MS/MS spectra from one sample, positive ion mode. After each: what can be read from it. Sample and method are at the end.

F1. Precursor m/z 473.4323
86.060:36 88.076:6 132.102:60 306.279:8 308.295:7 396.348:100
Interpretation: Formula candidates: C27H57N2O4+, score 0.76. Under C27H57N2O4+: peaks explained: 396.348 C24H46NO3+, 132.102 C6H14NO2+, 88.076 C4H10NO+, 86.060 C4H8NO+. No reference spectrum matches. Retention 6.9 min.

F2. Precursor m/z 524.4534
81.070:6[C6H9+] 85.101:41[C6H13+] 87.044:11[C4H7O2+] 87.081:5[C5H11O+] 89.060:100 97.101:8[C7H13+] 99.117:6[C7H15+] 111.117:11[C8H15+] 120.946:4 121.101:5[C9H13+] 123.117:5[C9H15+] 131.107:19[C7H15O2+] 133.086:13 135.081:5[C9H11O+] 149.164:5 177.112:7 189.054:5 213.222:8[C14H29O+] 235.155:6[C11H23O5+] 257.248:59[C16H33O2+] 268.317:4 301.274:21 315.290:9 316.299:5 363.307:5 443.230:4 479.396:25[C26H55O7+ (C2H7N lost)] 524.453:23[C28H62NO7+ precursor]
Interpretation: Ion C28H62NO7+, likely [M+NH4]+ of C28H58O7; structure open. Likely class: Organooxygen compounds. Retention 6.6 min.
Chance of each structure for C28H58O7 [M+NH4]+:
  CCCCCCCCCCCCOCCOCCOCCOCCOCCOCCOCCCC 0.18
  none of these 0.82

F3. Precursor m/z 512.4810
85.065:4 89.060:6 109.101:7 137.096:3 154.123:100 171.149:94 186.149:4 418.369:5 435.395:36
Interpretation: By mass alone: 171.149 C9H19N2O+, 154.123 C9H16NO+, 109.101 C8H13+, 89.060 C4H9O2+. No formula scored well. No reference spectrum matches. Retention 6.6 min.

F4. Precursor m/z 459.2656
291.078:50[C15H16O4P+] 347.141:53[C19H24O4P+] 403.204:100[C23H32O4P+ (C4H8 lost)] 459.263:12[C27H40O4P+ precursor]
Interpretation: Ion formula probably C27H40O4P+. Retention 6.7 min.

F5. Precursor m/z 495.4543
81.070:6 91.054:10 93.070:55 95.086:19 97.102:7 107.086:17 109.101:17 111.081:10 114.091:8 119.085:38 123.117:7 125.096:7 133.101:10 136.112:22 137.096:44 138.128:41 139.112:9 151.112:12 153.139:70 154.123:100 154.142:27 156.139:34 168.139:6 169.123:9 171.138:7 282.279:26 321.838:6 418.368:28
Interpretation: By mass alone: 171.138 C10H19O2+, 169.123 C10H17O2+, 168.139 C10H18NO+, 156.139 C9H18NO+, 154.123 C9H16NO+, 153.139 C9H17N2+, 151.112 C10H15O+, 139.112 C9H15O+, 138.128 C9H16N+, 137.096 C9H13O+, 136.112 C9H14N+, 133.101 C10H13+, 125.096 C8H13O+, 123.117 C9H15+, 119.085 C9H11+, 111.081 C7H11O+, 109.101 C8H13+, 107.086 C8H11+, 97.102 C7H13+, 95.086 C7H11+, 93.070 C7H9+, 91.054 C7H7+, 81.070 C6H9+. Formula candidates: C30H59N2O3+, score 0.27. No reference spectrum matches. Retention 7.0 min.

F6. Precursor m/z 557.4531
81.070:9[C6H9+] 82.065:100[C5H8N+] 83.049:32[C5H7O+] 83.086:8[C6H11+] 84.045:13[C4H6NO+] 89.060:3 95.086:10[C7H11+] 97.101:6[C7H13+] 98.060:33[C5H8NO+] 99.044:27[C5H7O2+] 100.076:68[C5H10NO+] 103.039:5[C4H7O3+] 107.085:6[C8H11+] 109.102:7[C8H13+] 111.117:4 115.076:12[C6H11O2+] 116.071:34[C5H10NO2+] 121.101:8[C9H13+] 128.107:6[C7H14NO+] 135.081:3 135.116:6[C10H15+] 149.133:6[C11H17+] 177.164:3 247.242:9[C18H31+] 265.253:13[C18H33O+] 298.274:24[C18H36NO2+] 320.298:3 364.322:27[C23H42NO2+]
Interpretation: Ion formula probably C31H61N2O6+. Retention 6.8 min.

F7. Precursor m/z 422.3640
79.054:4 81.070:13[C6H9+] 83.086:11[C6H11+] 85.102:5[C6H13+] 85.865:3 86.060:11[C4H8NO+] 89.060:21 89.064:4 97.101:4[C7H13+] 98.096:15[C6H12N+] 107.085:3 109.064:5[C7H9O+] 111.080:4[C7H11O+] 126.091:44[C7H12NO+] 133.086:11 140.107:12[C8H14NO+] 158.118:100[C8H16NO2+] 158.154:18[C9H20NO+] 160.133:14[C8H18NO2+] 177.113:4 195.123:11 304.264:13[C20H34NO+] 306.283:5 422.364:34[C26H48NO3+ precursor]
Interpretation: Ion C26H48NO3+, likely [M+H]+ of C26H47NO3; structure open. Retention 7.0 min.

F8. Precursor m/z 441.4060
82.065:100[C5H8N+] 83.049:20[C5H7O+] 100.076:49[C5H10NO+] 115.075:10[C6H11O2+] 364.321:13[C23H42NO2+ (C3H11NO lost)]
Interpretation: Ion formula probably C26H53N2O3+. Retention 6.7 min.

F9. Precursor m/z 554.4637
85.101:38[C6H13+] 87.044:7[C4H7O2+] 89.060:100 91.057:21 97.101:10[C7H13+] 99.117:4[C7H15+] 111.117:7[C8H15+] 117.091:5[C6H13O2+] 131.107:19[C7H15O2+] 133.086:4 175.133:5[C9H19O3+] 177.112:6 193.158:5 213.221:7[C14H29O+] 223.064:21 225.043:17 227.023:4 235.154:5[C11H23O5+] 257.248:31[C16H33O2+] 285.010:18 299.062:27 301.275:11[C18H37O3+] 315.290:6 355.071:32 356.071:6 371.102:10 373.079:5 418.995:8
Interpretation: [M+NH4]+ of C29H60O8; a weak lead is CCCCCCCCCCCCOCCOCCOCCOCCOCCOCCOCCOC(C)C or something close to it. Likely class: Organooxygen compounds. Retention 6.8 min.
Chance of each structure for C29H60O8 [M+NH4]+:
  CCCCCCCCCCCCOCCOCCOCCOCCOCCOCCOCCOC(C)C 0.18
  CCCCCCCCCCCCOCC(C)OCC(C)OCC(C)OCCOCCOCCOCCO 0.04
  CCCCCCCCCCCCOCCOCCOCCOCCOCCCCCOCCOCCO 0.04
  none of these 0.74

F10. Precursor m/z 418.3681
81.070:5[C6H9+] 91.054:13[C7H7+] 93.070:42[C7H9+] 95.086:21[C7H11+] 97.101:4[C7H13+] 101.060:4[C5H9O2+] 107.086:4[C8H11+] 109.101:12[C8H13+] 110.097:6[C7H12N+] 111.044:7[C6H7O2+] 111.081:4[C7H11O+] 111.117:3 119.086:28[C9H11+] 129.055:10 136.112:29[C9H14N+] 137.096:21[C9H13O+] 138.128:19[C9H16N+] 139.112:7[C9H15O+] 147.065:5 153.139:9 154.123:100[C9H16NO+] 156.138:12[C9H18NO+] 183.101:5 201.112:22 265.252:3 282.279:13[C18H36NO+] 401.219:7 418.369:19[C27H48NO2+ precursor]
Interpretation: Ion formula probably C27H48NO2+. Retention 7.0 min.

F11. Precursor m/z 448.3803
81.070:5[C6H9+] 93.071:5[C7H9+] 95.086:6[C7H11+] 109.065:10[C7H9O+] 109.102:6[C8H13+] 121.102:6[C9H13+] 149.097:6[C10H13O+] 154.123:44[C9H16NO+] 156.139:3 166.122:11[C10H16NO+] 186.149:100[C10H20NO2+] 416.354:6[C27H46NO2+ (CH4O lost)] 448.380:46[C28H50NO3+ precursor]
Interpretation: Ion formula probably C28H50NO3+. Retention 7.0 min.

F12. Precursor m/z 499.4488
95.086:15[C7H11+] 97.101:6[C7H13+] 140.107:58[C8H14NO+] 141.091:3 158.118:100[C8H16NO2+] 404.352:6[C26H46NO2+ (C3H13NO2 lost)] 422.363:13[C26H48NO3+ (C3H11NO lost)] 454.347:3
Interpretation: Likely the lipid CAR 22:1 (C29H55NO4, [M+NH4]+). Retention 6.7 min.

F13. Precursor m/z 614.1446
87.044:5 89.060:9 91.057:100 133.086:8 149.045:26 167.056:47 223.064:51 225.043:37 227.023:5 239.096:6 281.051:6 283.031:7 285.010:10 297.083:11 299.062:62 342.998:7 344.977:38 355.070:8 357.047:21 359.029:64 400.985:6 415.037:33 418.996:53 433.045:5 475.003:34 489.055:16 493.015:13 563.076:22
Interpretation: Likely siloxane background ion. Retention 6.8 min.

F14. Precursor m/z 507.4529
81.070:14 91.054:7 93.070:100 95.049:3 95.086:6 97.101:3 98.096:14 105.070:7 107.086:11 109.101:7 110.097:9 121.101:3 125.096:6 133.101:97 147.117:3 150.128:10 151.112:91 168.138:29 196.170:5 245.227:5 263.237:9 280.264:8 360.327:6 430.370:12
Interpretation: Formula candidates: C31H59N2O3+, score 0.78. The first would be C31H58N2O3 as [M+H]+. Under C31H59N2O3+: assigned ions: 430.370 C28H48NO2+, 360.327 C24H42NO+, 280.264 C18H34NO+, 263.237 C18H31O+, 245.227 C18H29+, 196.170 C12H22NO+, 168.138 C10H18NO+, 151.112 C10H15O+, 150.128 C10H16N+, 133.101 C10H13+, 125.096 C8H13O+, 110.097 C7H12N+, 109.101 C8H13+, 107.086 C8H11+, 105.070 C8H9+, 98.096 C6H12N+, 95.086 C7H11+, 93.070 C7H9+, 91.054 C7H7+, 81.070 C6H9+. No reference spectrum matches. Retention 6.7 min.

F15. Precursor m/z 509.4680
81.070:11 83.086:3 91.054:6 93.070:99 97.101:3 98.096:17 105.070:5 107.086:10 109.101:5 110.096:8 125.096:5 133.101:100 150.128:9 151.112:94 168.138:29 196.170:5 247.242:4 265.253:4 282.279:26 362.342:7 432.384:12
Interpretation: Formula candidates: C31H61N2O3+, score 0.76. The first would be C31H60N2O3 as [M+H]+. Under C31H61N2O3+: main product ions: 432.384 C28H50NO2+, 362.342 C24H44NO+, 282.279 C18H36NO+, 265.253 C18H33O+, 196.170 C12H22NO+, 168.138 C10H18NO+, 151.112 C10H15O+, 150.128 C10H16N+, 133.101 C10H13+, 125.096 C8H13O+, 110.096 C7H12N+, 109.101 C8H13+, 107.086 C8H11+, 105.070 C8H9+, 98.096 C6H12N+, 93.070 C7H9+, 91.054 C7H7+, 81.070 C6H9+. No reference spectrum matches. Retention 7.1 min.

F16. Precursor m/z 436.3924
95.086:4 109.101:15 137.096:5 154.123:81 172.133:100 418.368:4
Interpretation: By mass alone: 172.133 C9H18NO2+, 154.123 C9H16NO+, 109.101 C8H13+. No formula scored well. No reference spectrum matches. Retention 6.8 min.

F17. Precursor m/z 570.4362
87.044:58[C4H7O2+] 89.060:37 103.039:100[C4H7O3+] 109.065:10[C7H9O+] 121.065:36[C8H9O+] 131.070:16[C6H11O3+] 133.086:15 135.080:28[C9H11O+] 147.065:8[C6H11O4+] 147.081:6[C10H11O+] 149.096:16[C10H13O+] 159.080:11[C11H11O+] 161.096:8[C11H13O+] 165.091:23[C10H13O2+] 177.091:22[C11H13O2+] 177.113:7 179.107:16[C11H15O2+] 197.118:49[C11H17O3+] 209.117:14[C12H17O3+] 227.128:7[C12H19O4+] 233.190:11[C16H25O+] 235.119:9[C10H19O6+] 265.144:20[C15H21O4+] 277.216:11[C18H29O2+] 283.154:8[C15H23O5+] 329.160:52[C16H25O7+] 441.286:7[C24H41O7+] 570.438:28[C32H60NO7+ precursor]
Interpretation: Ion C32H60NO7+, likely [M+NH4]+ of C32H56O7; structure open. Retention 7.0 min.

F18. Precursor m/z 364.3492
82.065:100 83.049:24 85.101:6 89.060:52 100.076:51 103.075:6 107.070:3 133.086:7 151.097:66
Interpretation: By mass alone: 133.086 C6H13O3+, 103.075 C5H11O2+, 100.076 C5H10NO+, 89.060 C4H9O2+, 85.101 C6H13+, 83.049 C5H7O+, 82.065 C5H8N+. Often a marker: 89.060 (polyethylene glycol unit); isomers are possible. No formula scored well. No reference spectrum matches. Retention 6.7 min.

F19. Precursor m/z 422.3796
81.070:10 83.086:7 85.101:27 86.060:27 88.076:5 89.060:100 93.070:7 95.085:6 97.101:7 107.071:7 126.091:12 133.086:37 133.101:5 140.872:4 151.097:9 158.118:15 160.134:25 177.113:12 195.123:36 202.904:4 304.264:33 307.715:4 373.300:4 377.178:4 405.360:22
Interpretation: By mass alone: 160.134 C8H18NO2+, 158.118 C8H16NO2+, 133.101 C10H13+, 133.086 C6H13O3+, 126.091 C7H12NO+, 107.071 C4H11O3+, 97.101 C7H13+, 95.085 C7H11+, 93.070 C7H9+, 89.060 C4H9O2+, 86.060 C4H8NO+, 85.101 C6H13+, 83.086 C6H11+, 81.070 C6H9+. Often a marker: 133.086 (polyethylene glycol unit), 89.060 (polyethylene glycol unit); isomers are possible. No formula scored well. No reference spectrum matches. Retention 7.0 min.

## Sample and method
Source given for the study: environmental samples
Instrument: Q Exactive
Preparation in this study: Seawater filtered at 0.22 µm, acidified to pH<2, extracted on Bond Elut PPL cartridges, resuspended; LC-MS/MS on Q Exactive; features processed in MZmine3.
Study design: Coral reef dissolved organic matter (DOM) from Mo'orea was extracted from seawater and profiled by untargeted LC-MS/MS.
Material: seawater DOM (PPL extract)
Method: Q Exactive LC-MS/MS, PPL extract
Setting: coral reef, Mo'orea
Data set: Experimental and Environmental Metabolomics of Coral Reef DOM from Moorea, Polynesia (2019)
